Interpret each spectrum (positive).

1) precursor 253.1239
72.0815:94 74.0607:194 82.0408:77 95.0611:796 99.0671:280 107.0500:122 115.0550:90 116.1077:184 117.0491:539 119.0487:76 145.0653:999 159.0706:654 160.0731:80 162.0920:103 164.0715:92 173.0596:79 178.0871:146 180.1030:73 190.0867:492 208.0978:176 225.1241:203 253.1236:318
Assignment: Ion formula C10H17N6S+; adduct and structure open.

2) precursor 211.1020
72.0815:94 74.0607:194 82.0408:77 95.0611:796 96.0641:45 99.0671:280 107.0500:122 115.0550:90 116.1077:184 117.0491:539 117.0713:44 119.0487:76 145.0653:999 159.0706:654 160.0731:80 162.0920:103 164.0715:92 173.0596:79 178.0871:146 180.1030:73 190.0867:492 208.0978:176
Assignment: Small ions: 95.0611 C5H7N2+, 72.0815 C4H10N+.

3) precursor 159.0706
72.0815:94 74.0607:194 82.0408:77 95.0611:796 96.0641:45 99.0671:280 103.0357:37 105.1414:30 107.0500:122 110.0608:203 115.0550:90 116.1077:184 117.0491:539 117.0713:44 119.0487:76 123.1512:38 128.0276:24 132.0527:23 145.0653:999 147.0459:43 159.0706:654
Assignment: Small ions: 115.0550 C9H7+, 95.0611 C5H7N2+, 72.0815 C4H10N+.
